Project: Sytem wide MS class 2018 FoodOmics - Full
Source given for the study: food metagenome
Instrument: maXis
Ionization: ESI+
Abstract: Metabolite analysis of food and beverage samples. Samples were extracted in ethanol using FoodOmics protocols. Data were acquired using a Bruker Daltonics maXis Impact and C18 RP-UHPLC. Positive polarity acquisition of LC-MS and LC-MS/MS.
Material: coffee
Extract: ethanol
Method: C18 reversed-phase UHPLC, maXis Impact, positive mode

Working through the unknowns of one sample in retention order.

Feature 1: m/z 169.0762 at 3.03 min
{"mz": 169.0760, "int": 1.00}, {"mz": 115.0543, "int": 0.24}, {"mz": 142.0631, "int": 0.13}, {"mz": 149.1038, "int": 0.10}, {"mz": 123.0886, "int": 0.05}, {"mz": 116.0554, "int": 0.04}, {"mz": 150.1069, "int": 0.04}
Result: The ion is C11H9N2+. A better scan would help confirm this.

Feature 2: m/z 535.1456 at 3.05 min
{"mz": 325.0707, "int": 1.00} <C18H13O6+>, {"mz": 283.0605, "int": 0.91} <C16H11O5+>, {"mz": 137.0236, "int": 0.38} <C7H5O3+>, {"mz": 215.0343, "int": 0.32} <C12H7O4+>, {"mz": 284.0652, "int": 0.19}, {"mz": 265.0502, "int": 0.18} <C16H9O4+>, {"mz": 326.0771, "int": 0.17}, {"mz": 163.0395, "int": 0.10}, {"mz": 255.0592, "int": 0.08}, {"mz": 299.0530, "int": 0.08}, {"mz": 187.0393, "int": 0.08} <C11H7O3+>, {"mz": 307.0600, "int": 0.07} <C18H11O5+>, {"mz": 167.0856, "int": 0.06} <C13H11+>, {"mz": 279.0682, "int": 0.06}
Result: Best ion formula, uncertain: C25H27O13+. Confidence 0.73.

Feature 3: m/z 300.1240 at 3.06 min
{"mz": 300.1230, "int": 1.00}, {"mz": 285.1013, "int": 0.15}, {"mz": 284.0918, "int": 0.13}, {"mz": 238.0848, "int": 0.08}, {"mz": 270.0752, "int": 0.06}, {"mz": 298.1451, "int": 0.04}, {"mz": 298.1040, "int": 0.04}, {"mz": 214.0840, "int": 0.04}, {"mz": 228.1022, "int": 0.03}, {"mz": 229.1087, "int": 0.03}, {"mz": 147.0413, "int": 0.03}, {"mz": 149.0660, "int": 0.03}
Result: The ion is C17H18NO4+. A better scan would help confirm this.

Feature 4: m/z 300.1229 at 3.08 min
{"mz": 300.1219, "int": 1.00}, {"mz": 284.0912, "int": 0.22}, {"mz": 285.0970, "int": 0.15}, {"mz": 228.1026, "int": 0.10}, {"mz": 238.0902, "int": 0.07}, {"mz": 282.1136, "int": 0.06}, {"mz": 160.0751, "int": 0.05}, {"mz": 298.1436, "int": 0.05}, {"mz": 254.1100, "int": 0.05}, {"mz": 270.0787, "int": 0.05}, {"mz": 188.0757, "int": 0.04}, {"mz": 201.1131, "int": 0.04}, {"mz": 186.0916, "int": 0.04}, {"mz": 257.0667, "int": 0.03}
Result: The ion is C17H18NO4+. A better scan would help confirm this.

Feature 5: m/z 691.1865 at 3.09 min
{"mz": 283.0614, "int": 1.00} <C16H11O5+>, {"mz": 163.0387, "int": 0.39}, {"mz": 325.0692, "int": 0.27}, {"mz": 255.0652, "int": 0.26} <C15H11O4+>, {"mz": 137.0233, "int": 0.21} <C7H5O3+>, {"mz": 284.0649, "int": 0.18}, {"mz": 326.0743, "int": 0.13}, {"mz": 343.0794, "int": 0.12}, {"mz": 499.1220, "int": 0.12} <C25H23O11+ loss of C7H12O6>, {"mz": 233.0438, "int": 0.11} <C12H9O5+>, {"mz": 301.0719, "int": 0.11} <C16H13O6+>, {"mz": 217.0727, "int": 0.09}, {"mz": 147.0459, "int": 0.09}, {"mz": 256.0703, "int": 0.08}
Result: Best ion formula, uncertain: C32H35O17+. Confidence 0.80.

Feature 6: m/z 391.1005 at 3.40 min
{"mz": 391.0999, "int": 1.00} <precursor>, {"mz": 145.0276, "int": 0.65} <C9H5O2+>, {"mz": 177.0544, "int": 0.55} <C10H9O3+>, {"mz": 215.0525, "int": 0.35} <C7H12NaO6+ loss of C10H8O3>, {"mz": 199.0377, "int": 0.24}, {"mz": 117.0330, "int": 0.23} <C8H5O+>, {"mz": 163.0384, "int": 0.19}, {"mz": 149.0600, "int": 0.16} <C9H9O2+>, {"mz": 146.0288, "int": 0.14}, {"mz": 173.0607, "int": 0.11} <C11H9O2+>, {"mz": 273.0269, "int": 0.09}, {"mz": 178.0592, "int": 0.08}, {"mz": 388.1731, "int": 0.08}, {"mz": 287.0438, "int": 0.08}
Result: [M+Na]+ of C17H20O9; a weak lead is COC1C(O)CC(O)(C(=O)O)CC1OC(=O)C=Cc1ccc(O)c(O)c1 or something close to it. Class: Cinnamic acids and derivatives. This ion alone may not settle the call. Confidence 0.52.

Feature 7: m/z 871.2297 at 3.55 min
{"mz": 163.0385, "int": 1.00}, {"mz": 283.0603, "int": 0.30} <C16H11O5+>, {"mz": 325.0718, "int": 0.15} <C18H13O6+>, {"mz": 164.0419, "int": 0.08}, {"mz": 343.0809, "int": 0.08} <C18H15O7+>, {"mz": 284.0655, "int": 0.08}, {"mz": 517.1315, "int": 0.06}, {"mz": 255.0642, "int": 0.06} <C15H11O4+>, {"mz": 233.0527, "int": 0.05}, {"mz": 319.0774, "int": 0.05}, {"mz": 337.0897, "int": 0.04}, {"mz": 499.1297, "int": 0.04} <C18H27O16+>, {"mz": 326.0683, "int": 0.04}, {"mz": 301.0726, "int": 0.04}
Result: Best ion formula, uncertain: C41H43O21+. Confidence 0.62.

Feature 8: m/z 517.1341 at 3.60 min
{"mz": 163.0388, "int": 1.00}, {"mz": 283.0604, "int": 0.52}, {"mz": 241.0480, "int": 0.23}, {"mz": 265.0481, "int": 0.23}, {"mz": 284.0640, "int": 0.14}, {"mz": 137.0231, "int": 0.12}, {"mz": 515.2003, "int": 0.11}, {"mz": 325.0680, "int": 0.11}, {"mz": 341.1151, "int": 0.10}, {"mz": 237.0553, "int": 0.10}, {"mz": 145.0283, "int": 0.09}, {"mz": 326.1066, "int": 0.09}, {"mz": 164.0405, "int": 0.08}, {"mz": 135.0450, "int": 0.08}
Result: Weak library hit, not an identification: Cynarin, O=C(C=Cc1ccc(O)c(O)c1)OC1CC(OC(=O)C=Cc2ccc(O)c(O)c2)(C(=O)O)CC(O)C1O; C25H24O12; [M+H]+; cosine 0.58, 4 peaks. Ranked ion formulas (unconfirmed): C19H26N4O11P+ (85% of fragment height).

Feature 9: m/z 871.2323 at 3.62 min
{"mz": 163.0387, "int": 1.00}, {"mz": 283.0589, "int": 0.38}, {"mz": 325.0716, "int": 0.15} <C18H13O6+>, {"mz": 164.0424, "int": 0.11}, {"mz": 343.0796, "int": 0.11}, {"mz": 337.0937, "int": 0.11}, {"mz": 517.1290, "int": 0.10}, {"mz": 255.0655, "int": 0.08} <C15H11O4+>, {"mz": 145.0273, "int": 0.07}, {"mz": 284.0652, "int": 0.06}, {"mz": 135.0417, "int": 0.06}, {"mz": 518.1334, "int": 0.04}, {"mz": 217.0739, "int": 0.04}, {"mz": 297.0758, "int": 0.04} <C17H13O5+>
Result: Best ion formula, uncertain: C41H43O21+. Confidence 0.62.

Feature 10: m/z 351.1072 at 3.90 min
{"mz": 177.0544, "int": 1.00} <C10H9O3+ loss of C7H10O5>, {"mz": 145.0282, "int": 0.77} <C9H5O2+>, {"mz": 117.0331, "int": 0.17} <C8H5O+>, {"mz": 149.0593, "int": 0.13} <C9H9O2+>, {"mz": 178.0572, "int": 0.08}, {"mz": 146.0302, "int": 0.06}, {"mz": 163.0388, "int": 0.04}, {"mz": 351.1088, "int": 0.03} <precursor>
Result: The ion is C17H19O8+. Class: Cinnamic acids and derivatives. Confidence 1.00.
Ranked candidates: 3-O-Feruloylquinic acid, COc1cc(C=CC(=O)OC2CC(O)(C(=O)O)CC(O)C2O)ccc1O as [M+H-H2O]+: 30%; 3-Feruloyl-1,5-quinolactone, COc1cc(C=CC(=O)OC2CC3(O)CC(OC3=O)C2O)ccc1O as [M+H]+: 10%; 4-Feruloyl-1,5-quinolactone, COc1cc(C=CC(=O)OC2C(O)CC3(O)CC2OC3=O)ccc1O as [M+H]+: 8%; 4-Feruloylquinic acid, COc1cc(C=CC(=O)OC2C(O)CC(O)(C(=O)O)CC2O)ccc1O as [M+H-H2O]+: 7%; COc1cc(C=CC(=O)OC2CC(C(=O)O)=CC(O)C2O)ccc1O as [M+H]+: 4%; other: 41%

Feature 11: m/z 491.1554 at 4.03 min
{"mz": 189.0547, "int": 1.00} <C11H9O3+>, {"mz": 137.0595, "int": 0.29} <C8H9O2+>, {"mz": 161.0596, "int": 0.21} <C10H9O2+>, {"mz": 190.0580, "int": 0.12}, {"mz": 299.0917, "int": 0.11} <C17H15O5+ loss of C7H12O6>, {"mz": 163.0394, "int": 0.05}, {"mz": 207.0646, "int": 0.05} <C11H11O4+>, {"mz": 137.0223, "int": 0.04}, {"mz": 133.0652, "int": 0.04} <C9H9O+>, {"mz": 171.0463, "int": 0.03}
Result: Best ion formula, uncertain: C24H27O11+. Confidence 0.58.

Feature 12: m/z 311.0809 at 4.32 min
{"mz": 156.0769, "int": 1.00} <C6H10N3O2+ from *Nc1cc(OC)nc(OC)n1>, {"mz": 108.0446, "int": 0.36} <C6H6NO+>, {"mz": 156.0113, "int": 0.35} <C6H6NO2S+ from *S(=O)(=O)c1ccc(N)cc1>, {"mz": 311.0806, "int": 0.19} <precursor>, {"mz": 154.0611, "int": 0.11} <C6H8N3O2+ from *Nc1cc(OC)nc(OC)n1>, {"mz": 245.1028, "int": 0.11} <C12H13N4O2+ loss of H2O2S>, {"mz": 92.0501, "int": 0.10} <C6H6N+ from *c1ccc(N)cc1>, {"mz": 218.0226, "int": 0.09} <C6H8N3O4S+ from *S(=O)(=O)Nc1cc(OC)nc(OC)n1>, {"mz": 173.0583, "int": 0.08}, {"mz": 155.0683, "int": 0.07}, {"mz": 157.0792, "int": 0.05}, {"mz": 230.0796, "int": 0.05}, {"mz": 141.0533, "int": 0.05}, {"mz": 127.0501, "int": 0.03}
Result: Likely Sulfadimethoxine, COc1cc(NS(=O)(=O)c2ccc(N)cc2)nc(OC)n1 (C12H14N4O4S, [M+H]+). Class: Benzene and substituted derivatives. Confidence 0.79.
Ranked candidates for C12H14N4O4S [M+H]+: Sulfadimethoxine, COc1cc(NS(=O)(=O)c2ccc(N)cc2)nc(OC)n1: 79%; sulphamoprine, COc1cc(OC)nc(NS(=O)(=O)c2ccc(N)cc2)n1: 9%; Sulfadoxine, COc1ncnc(NS(=O)(=O)c2ccc(N)cc2)c1OC: 5%; other: 7%

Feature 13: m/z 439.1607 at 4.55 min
{"mz": 163.0389, "int": 1.00}, {"mz": 164.0422, "int": 0.13}, {"mz": 145.0279, "int": 0.11} <C9H5O2+>, {"mz": 135.0443, "int": 0.10} <C8H7O2+>, {"mz": 117.0377, "int": 0.03}
Result: C21H27O10+; most likely C21H26O10 as [M+H]+. No structure assigned. Confidence 0.78.

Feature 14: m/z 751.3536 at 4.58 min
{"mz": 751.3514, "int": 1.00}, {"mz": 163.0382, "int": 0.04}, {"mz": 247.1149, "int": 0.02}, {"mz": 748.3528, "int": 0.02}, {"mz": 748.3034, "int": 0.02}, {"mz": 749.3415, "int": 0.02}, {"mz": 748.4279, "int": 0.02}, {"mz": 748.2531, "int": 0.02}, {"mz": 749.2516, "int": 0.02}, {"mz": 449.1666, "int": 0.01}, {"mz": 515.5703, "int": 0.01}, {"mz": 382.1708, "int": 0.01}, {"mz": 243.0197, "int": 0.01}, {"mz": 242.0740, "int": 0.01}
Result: Best ion formula, uncertain: C36H56NaO15+. A better scan would help confirm this.

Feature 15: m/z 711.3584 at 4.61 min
{"mz": 247.1184, "int": 1.00} <C11H19O6+>, {"mz": 127.0389, "int": 0.28} <C6H7O3+>, {"mz": 85.0659, "int": 0.25}, {"mz": 145.0484, "int": 0.17}, {"mz": 229.1076, "int": 0.16} <C11H17O5+>, {"mz": 285.1865, "int": 0.15}, {"mz": 211.0981, "int": 0.10}, {"mz": 248.1249, "int": 0.07}, {"mz": 163.0385, "int": 0.06}, {"mz": 97.0286, "int": 0.06} <C5H5O2+>, {"mz": 709.3376, "int": 0.05}, {"mz": 169.0822, "int": 0.05}, {"mz": 177.0555, "int": 0.05} <C10H9O3+>, {"mz": 286.1911, "int": 0.05}
Result: Best ion formula, uncertain: C36H55O14+. Confidence 0.56.
